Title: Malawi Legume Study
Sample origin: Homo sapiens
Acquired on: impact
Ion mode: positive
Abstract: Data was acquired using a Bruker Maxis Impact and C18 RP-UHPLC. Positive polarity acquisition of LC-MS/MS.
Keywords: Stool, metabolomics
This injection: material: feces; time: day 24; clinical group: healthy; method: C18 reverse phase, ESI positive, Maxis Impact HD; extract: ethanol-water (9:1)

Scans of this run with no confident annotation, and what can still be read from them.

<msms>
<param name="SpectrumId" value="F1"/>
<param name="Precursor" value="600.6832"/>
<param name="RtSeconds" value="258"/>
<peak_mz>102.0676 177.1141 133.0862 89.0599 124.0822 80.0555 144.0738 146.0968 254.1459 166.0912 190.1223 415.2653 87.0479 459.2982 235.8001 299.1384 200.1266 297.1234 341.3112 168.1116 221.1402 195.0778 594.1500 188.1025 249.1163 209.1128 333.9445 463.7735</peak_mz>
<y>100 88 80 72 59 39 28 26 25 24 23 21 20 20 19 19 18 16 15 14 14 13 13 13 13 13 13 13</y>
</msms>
Fragments with one fitting formula: 146.0968 C10H12N+, 89.0599 C4H9O2+.

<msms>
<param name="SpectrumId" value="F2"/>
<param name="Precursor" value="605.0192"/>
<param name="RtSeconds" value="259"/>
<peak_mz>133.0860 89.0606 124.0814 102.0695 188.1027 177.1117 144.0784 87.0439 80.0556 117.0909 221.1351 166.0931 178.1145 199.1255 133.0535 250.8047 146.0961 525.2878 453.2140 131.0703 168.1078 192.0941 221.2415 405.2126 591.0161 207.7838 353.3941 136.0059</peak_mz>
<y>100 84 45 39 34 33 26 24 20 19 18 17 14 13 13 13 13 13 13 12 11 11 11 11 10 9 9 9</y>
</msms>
Fragments with one fitting formula: 89.0606 C4H9O2+, 87.0439 C4H7O2+.

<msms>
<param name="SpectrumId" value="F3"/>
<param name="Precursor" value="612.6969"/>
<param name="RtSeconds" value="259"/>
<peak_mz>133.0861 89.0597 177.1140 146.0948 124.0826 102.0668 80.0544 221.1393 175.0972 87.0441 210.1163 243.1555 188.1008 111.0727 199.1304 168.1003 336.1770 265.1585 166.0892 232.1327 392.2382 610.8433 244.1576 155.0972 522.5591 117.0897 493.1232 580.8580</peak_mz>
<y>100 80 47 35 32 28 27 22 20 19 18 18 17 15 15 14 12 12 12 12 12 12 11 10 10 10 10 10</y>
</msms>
Fragments with one fitting formula: 89.0597 C4H9O2+, 87.0441 C4H7O2+.

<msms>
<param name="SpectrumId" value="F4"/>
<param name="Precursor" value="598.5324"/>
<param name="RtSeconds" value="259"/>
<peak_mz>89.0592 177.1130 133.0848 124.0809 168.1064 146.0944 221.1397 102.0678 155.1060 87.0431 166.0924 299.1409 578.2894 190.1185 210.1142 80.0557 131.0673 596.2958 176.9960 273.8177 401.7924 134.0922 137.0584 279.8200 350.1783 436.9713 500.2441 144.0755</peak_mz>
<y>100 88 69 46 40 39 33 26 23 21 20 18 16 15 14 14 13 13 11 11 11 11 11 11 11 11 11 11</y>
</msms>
Fragments with one fitting formula: 89.0592 C4H9O2+, 87.0431 C4H7O2+.

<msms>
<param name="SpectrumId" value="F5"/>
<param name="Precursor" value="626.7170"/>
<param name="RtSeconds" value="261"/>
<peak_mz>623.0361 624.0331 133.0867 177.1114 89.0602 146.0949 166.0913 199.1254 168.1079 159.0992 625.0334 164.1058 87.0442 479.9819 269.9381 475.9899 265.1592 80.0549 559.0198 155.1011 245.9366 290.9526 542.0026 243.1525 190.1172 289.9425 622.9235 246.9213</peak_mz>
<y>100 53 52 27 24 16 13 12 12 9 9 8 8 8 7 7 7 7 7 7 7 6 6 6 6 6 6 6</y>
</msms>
Fragments with one fitting formula: 89.0602 C4H9O2+, 87.0442 C4H7O2+.

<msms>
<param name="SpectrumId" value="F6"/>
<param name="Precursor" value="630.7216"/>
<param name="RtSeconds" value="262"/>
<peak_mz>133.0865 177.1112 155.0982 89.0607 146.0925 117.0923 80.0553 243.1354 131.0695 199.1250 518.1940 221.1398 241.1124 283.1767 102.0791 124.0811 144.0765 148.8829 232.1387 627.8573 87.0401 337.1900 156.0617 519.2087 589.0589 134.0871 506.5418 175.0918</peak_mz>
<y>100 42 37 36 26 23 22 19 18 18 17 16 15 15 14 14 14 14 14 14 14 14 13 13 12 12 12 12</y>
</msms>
Fragments with one fitting formula: 144.0765 C5H10N3O2+, 117.0923 C6H13O2+, 89.0607 C4H9O2+.

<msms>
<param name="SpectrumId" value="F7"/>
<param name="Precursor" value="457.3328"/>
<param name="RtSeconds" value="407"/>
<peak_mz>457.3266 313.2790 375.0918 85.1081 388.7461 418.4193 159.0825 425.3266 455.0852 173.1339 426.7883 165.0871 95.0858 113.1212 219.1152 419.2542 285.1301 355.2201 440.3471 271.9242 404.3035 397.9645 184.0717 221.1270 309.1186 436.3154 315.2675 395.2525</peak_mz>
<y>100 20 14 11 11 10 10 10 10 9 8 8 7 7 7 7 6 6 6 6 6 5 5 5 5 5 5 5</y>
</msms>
Best ion formula, uncertain: C27H46NaO4+. Another ion of the same compound would help confirm this.
